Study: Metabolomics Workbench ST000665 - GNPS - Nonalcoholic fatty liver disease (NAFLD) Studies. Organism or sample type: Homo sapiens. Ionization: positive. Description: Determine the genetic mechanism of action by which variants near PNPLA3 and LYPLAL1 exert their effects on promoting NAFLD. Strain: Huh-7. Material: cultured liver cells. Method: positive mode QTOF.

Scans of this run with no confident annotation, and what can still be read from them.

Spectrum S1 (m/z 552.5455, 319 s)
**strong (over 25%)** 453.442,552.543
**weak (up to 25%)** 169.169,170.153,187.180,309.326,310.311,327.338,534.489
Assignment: Ranked ion formulas (unconfirmed): C34H70N3O2+ 0.30.

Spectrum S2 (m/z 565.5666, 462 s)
**strong (over 25%)** 281.296 [C18H37N2+],282.279 [C18H36NO+],299.307 [C18H39N2O+],309.327 [C20H41N2+],310.311 [C20H40NO+],327.338 [C20H43N2O+],565.565 [C36H73N2O2+ (precursor)]
**weak (up to 25%)** 547.557 [C36H71N2O+ (H2O lost)],563.759
Assignment: Likely N-[2-(hexadecanoylamino)ethyl]octadecanamide, CCCCCCCCCCCCCCCCCC(=O)NCCNC(=O)CCCCCCCCCCCCCCC or a close isomer (C36H72N2O2, [M+H]+). Likely class: Fatty Acyls. (p = 0.73).
Possible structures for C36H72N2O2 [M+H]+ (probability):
  N-[2-(hexadecanoylamino)ethyl]octadecanamide, CCCCCCCCCCCCCCCCCC(=O)NCCNC(=O)CCCCCCCCCCCCCCC (73%)
  other (27%)

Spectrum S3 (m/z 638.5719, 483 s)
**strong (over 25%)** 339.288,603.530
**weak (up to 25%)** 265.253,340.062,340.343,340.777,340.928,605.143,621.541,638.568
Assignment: The ion is C39H76NO5+.

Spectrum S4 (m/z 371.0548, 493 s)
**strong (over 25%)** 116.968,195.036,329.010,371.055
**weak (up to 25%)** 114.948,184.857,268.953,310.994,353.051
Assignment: Reads as metal adduct ion. (p = 0.78)

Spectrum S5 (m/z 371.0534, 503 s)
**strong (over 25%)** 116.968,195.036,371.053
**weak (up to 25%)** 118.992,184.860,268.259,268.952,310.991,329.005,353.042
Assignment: Reads as metal adduct ion. (p = 0.78)

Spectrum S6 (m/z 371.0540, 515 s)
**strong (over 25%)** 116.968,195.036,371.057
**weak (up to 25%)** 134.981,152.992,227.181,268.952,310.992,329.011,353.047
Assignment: Reads as metal adduct ion. (p = 0.78)

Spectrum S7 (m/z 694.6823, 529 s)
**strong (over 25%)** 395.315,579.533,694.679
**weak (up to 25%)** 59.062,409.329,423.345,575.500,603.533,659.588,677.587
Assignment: Reads as inorganic or metal-containing ion. A better scan would help confirm this. (p = 0.78)

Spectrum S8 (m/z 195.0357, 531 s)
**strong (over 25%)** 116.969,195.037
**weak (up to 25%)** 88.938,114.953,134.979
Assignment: Reads as inorganic or metal-containing ion. (p = 0.80)

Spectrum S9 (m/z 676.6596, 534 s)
**strong (over 25%)** 292.300 [C20H38N+],658.649 [C44H84NO2+ (H2O lost)]
**weak (up to 25%)** 264.268 [C18H34N+],280.300,310.310 [C20H40NO+],628.637,640.639 [C44H82NO+ (2 H2O lost)],676.660 [C44H86NO3+ (precursor)]
Assignment: A weak lead: Cer 44:2;O2, C44H85NO3, [M+H]+. (p = 0.99)

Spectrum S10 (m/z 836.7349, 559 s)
**strong (over 25%)** 537.451 [C33H61O5+],549.487 [C35H65O4+],563.467 [C35H63O5+],565.482 [C35H65O5+],577.518 [C37H69O4+],836.729 [C51H98NO7+ (precursor)]
**weak (up to 25%)** 523.469,551.503 [C35H67O4+],591.498 [C37H67O5+],819.706 [C51H95O7+ (NH3 lost)]
Assignment: Likely formula C51H94O7 ([M+NH4]+, ion C51H98NO7+). Likely class: Glycerolipids. (p = 0.98)

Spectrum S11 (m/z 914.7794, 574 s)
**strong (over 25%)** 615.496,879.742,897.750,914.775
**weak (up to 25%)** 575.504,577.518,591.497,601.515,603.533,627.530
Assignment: Mass differences fit NH3 to 897.750, H2O + NH3 to 879.742. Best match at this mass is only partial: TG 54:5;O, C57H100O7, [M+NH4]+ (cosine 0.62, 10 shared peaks). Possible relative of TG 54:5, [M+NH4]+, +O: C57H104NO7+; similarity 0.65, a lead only.

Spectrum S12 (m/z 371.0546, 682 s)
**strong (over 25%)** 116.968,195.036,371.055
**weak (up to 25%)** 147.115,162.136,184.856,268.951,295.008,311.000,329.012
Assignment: Reads as metal adduct ion. (p = 0.78)

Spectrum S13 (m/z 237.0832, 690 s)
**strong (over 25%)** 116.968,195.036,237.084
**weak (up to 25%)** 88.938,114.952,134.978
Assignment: Probably not a sample metabolite as such: calcium adduct ion, CaC8H21O3S+. (p = 0.93)

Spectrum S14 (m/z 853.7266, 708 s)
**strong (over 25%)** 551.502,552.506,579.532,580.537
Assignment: Best ion formula, uncertain: C53H98NaO6+. This spectrum alone may not be enough to confirm it.

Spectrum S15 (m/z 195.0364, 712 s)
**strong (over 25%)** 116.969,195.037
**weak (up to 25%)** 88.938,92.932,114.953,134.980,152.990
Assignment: Reads as inorganic or metal-containing ion. (p = 0.80)
